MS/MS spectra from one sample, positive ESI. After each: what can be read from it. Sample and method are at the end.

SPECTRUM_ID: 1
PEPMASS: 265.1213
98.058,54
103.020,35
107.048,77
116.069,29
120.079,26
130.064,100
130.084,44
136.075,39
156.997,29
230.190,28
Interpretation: Likely formula C10H20N2O4S ([M+H]+, ion C10H21N2O4S+). A better scan would help confirm this. RT 1.6 min.
Assigned peaks: 98.058 = C5H8NO+ | 103.020 = C4H7OS+ | 107.048 = C7H7O+ | 116.069 = C5H10NO2+ | 120.079 = C8H10N+ | 130.064 = C9H8N+ | 130.084 = C6H12NO2+ | 136.075 = C8H10NO+

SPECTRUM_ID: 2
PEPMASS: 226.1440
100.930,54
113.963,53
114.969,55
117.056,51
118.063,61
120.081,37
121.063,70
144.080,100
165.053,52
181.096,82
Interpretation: Best ion formula, uncertain: C12H20NO3+. Much of the strong signal is not assigned to this ion. RT 1.8 min.

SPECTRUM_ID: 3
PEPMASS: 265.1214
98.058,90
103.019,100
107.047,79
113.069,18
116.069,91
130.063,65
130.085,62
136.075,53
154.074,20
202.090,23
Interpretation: Likely formula C10H20N2O4S ([M+H]+, ion C10H21N2O4S+). Class: Carboxylic acids and derivatives. RT 1.8 min.
Assigned peaks: 98.058 = C5H8NO+ | 103.019 = C4H7OS+ | 107.047 = C7H7O+ | 113.069 = C5H9N2O+ | 116.069 = C5H10NO2+ | 130.063 = C9H8N+ | 130.085 = C6H12NO2+ | 136.075 = C8H10NO+

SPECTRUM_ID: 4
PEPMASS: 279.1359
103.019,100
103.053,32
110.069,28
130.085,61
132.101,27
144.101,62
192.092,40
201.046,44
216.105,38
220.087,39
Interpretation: Best ion formula, uncertain: C11H23N2O4S+. RT 3.4 min.
Assigned peaks: 103.019 = C4H7OS+ | 103.053 = C8H7+ | 130.085 = C6H12NO2+ | 132.101 = C6H14NO2+ | 144.101 = C7H14NO2+ | 216.105 = C10H18NO2S+ (CH5NO2 lost)

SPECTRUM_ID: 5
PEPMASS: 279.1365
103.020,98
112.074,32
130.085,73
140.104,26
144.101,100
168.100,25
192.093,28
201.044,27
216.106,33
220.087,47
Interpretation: Best ion formula, uncertain: C11H23N2O4S+. A better scan would help confirm this. RT 3.4 min.
Assigned peaks: 103.020 = C4H7OS+ | 112.074 = C6H10NO+ | 130.085 = C6H12NO2+ | 140.104 = C8H14NO+ | 144.101 = C7H14NO2+ | 168.100 = C9H14NO2+ | 216.106 = C10H18NO2S+ (CH5NO2 lost)

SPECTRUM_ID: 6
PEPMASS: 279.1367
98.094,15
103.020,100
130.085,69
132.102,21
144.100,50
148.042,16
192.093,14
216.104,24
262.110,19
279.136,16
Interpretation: Best ion formula, uncertain: C11H23N2O4S+. RT 3.4 min.
Assigned peaks: 98.094 = C6H12N+ | 103.020 = C4H7OS+ | 130.085 = C6H12NO2+ | 132.102 = C6H14NO2+ | 144.100 = C7H14NO2+ | 148.042 = C5H10NO2S+ | 216.104 = C10H18NO2S+ (CH5NO2 lost) | 262.110 = C11H20NO4S+ (NH3 lost) | 279.136 = precursor

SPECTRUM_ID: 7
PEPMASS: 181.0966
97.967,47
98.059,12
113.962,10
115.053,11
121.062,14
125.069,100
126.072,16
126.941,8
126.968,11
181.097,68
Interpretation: Best ion formula, uncertain: C9H13N2O2+. RT 3.4 min.
Assigned peaks: 98.059 = C5H8NO+ (C4H5NO lost) | 121.062 = C8H9O+ (CH4N2O lost) | 125.069 = C6H9N2O+ (C3H4O lost) | 181.097 = precursor

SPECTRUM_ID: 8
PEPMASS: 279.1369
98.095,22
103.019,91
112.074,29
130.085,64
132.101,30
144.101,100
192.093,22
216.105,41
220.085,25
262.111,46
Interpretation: Best ion formula, uncertain: C11H23N2O4S+. A better scan would help confirm this. RT 3.5 min.
Assigned peaks: 98.095 = C6H12N+ | 103.019 = C4H7OS+ | 112.074 = C6H10NO+ | 130.085 = C6H12NO2+ | 132.101 = C6H14NO2+ | 144.101 = C7H14NO2+ | 216.105 = C10H18NO2S+ (CH5NO2 lost) | 262.111 = C11H20NO4S+ (NH3 lost)

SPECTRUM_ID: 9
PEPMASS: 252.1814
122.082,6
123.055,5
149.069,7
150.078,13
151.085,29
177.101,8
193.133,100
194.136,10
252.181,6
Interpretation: Not annotated. RT 3.5 min.

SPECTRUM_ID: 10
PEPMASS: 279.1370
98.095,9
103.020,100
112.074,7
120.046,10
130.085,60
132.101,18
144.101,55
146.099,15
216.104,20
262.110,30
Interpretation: Ranked ion formulas (unconfirmed): C11H23N2O4S+ (97% of fragment height). The first would be C11H22N2O4S as [M+H]+. Assuming C11H23N2O4S+: fragments: 262.110 C11H20NO4S+, 216.104 C10H18NO2S+, 146.099 C7H16NS+, 144.101 C7H14NO2+, 132.101 C6H14NO2+, 130.085 C6H12NO2+, 120.046 C4H10NOS+, 112.074 C6H10NO+, 103.020 C4H7OS+, 98.095 C6H12N+. Mass differences fit NH3 to 262.110. RT 3.7 min.

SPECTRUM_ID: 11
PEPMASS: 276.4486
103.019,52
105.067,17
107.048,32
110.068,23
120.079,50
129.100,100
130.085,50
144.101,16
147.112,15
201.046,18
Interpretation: No annotation. RT 3.9 min.

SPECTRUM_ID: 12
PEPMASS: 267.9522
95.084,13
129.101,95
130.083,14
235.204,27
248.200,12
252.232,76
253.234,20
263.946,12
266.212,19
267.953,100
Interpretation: Not annotated. RT 4.0 min.

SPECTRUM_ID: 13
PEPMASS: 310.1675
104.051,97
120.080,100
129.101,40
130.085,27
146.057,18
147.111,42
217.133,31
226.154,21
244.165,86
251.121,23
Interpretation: Not annotated. RT 4.1 min.

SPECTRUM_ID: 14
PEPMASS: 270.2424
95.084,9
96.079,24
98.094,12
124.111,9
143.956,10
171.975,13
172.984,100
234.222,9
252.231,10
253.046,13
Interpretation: Likely formula C16H31NO2 ([M+H]+, ion C16H32NO2+). Much of the strong signal is not assigned to this ion. RT 6.9 min.

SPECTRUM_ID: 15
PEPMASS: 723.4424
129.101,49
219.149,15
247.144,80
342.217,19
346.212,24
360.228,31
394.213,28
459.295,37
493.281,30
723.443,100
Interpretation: Likely formula C39H58N6O7 ([M+H]+, ion C39H59N6O7+). RT 7.5 min.
Assigned peaks: 129.101 = C6H13N2O+ | 219.149 = C13H19N2O+ | 723.443 = precursor

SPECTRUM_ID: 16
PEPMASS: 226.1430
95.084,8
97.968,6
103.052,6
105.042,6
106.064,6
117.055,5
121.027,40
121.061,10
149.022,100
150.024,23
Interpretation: Best ion formula, uncertain: C12H20NO3+. Much of the strong signal is not assigned to this ion. RT 7.8 min.

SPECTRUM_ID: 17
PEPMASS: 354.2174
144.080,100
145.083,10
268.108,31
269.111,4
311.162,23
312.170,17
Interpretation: Best ion formula, uncertain: C21H28N3O2+. Class: Indoles and derivatives. RT 8.3 min.
Assigned peaks: 144.080 = C10H10N+ | 268.108 = C15H14N3O2+ (C6H14 lost) | 312.170 = C18H22N3O2+ (C3H6 lost)

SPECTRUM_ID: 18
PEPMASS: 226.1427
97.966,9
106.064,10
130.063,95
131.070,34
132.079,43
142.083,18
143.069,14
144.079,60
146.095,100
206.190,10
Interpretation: Likely formula C12H19NO3 ([M+H]+, ion C12H20NO3+). RT 8.9 min.
Assigned peaks: 106.064 = C7H8N+ | 130.063 = C9H8N+ (C3H12O3 lost) | 131.070 = C6H11O3+ (C6H9N lost) | 132.079 = C9H10N+ (C3H10O3 lost) | 143.069 = C7H11O3+ (C5H9N lost) | 144.079 = C10H10N+ (C2H10O3 lost) | 146.095 = C10H12N+ (C2H8O3 lost)

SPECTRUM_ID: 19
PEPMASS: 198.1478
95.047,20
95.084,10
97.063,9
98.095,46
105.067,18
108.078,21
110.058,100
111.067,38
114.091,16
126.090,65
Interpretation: Likely formula C11H19NO2 ([M+H]+, ion C11H20NO2+). RT 9.3 min.
Assigned peaks: 95.047 = C6H7O+ | 95.084 = C7H11+ | 97.063 = C6H9O+ | 98.095 = C6H12N+ | 105.067 = C8H9+ (C3H11NO2 lost) | 108.078 = C7H10N+ (C4H10O2 lost) | 110.058 = C6H8NO+ (C5H12O lost) | 114.091 = C6H12NO+ (C5H8O lost) | 126.090 = C7H12NO+ (C4H8O lost)

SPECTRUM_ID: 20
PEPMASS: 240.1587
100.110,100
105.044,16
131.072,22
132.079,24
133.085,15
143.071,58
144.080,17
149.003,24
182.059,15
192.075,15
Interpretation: Best ion formula, uncertain: C13H22NO3+. RT 9.5 min.
Assigned peaks: 100.110 = C6H14N+ | 132.079 = C9H10N+ | 143.071 = C7H11O3+ (C6H11N lost) | 144.080 = C10H10N+ (C3H12O3 lost)

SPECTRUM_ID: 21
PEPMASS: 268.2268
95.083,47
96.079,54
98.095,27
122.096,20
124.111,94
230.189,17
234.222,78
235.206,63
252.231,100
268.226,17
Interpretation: Composition C16H30NO2+; not identified further. RT 9.6 min.

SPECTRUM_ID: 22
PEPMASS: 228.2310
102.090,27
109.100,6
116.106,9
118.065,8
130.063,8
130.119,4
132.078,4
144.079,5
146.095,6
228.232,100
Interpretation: Likely formula C14H29NO ([M+H]+, ion C14H30NO+). RT 10.9 min.
Assigned peaks: 102.090 = C5H12NO+ | 109.100 = C8H13+ | 116.106 = C6H14NO+ | 228.232 = precursor
Structure candidates for C14H29NO [M+H]+, most likely first: NN-Dimethyllauramide, CCCCCCCCCCCC(=O)N(C)C (0.38) | Tetradecanamide, CCCCCCCCCCCCCC(N)=O (0.06) | other (0.56)

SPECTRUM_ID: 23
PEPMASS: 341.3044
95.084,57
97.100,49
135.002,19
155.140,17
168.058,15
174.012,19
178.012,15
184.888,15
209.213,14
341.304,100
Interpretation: Best ion formula, uncertain: C21H41O3+. RT 13.5 min.

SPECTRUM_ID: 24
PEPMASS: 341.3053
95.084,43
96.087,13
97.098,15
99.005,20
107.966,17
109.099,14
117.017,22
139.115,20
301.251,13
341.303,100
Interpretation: Best ion formula, uncertain: C21H41O3+. A better scan would help confirm this. RT 13.7 min.

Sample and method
Source: Xenorhabdus
Acquired on: impact
Preparation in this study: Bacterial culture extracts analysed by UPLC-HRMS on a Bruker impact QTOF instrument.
Dataset: Xenorhabdus Photorhabdus GoetheUni
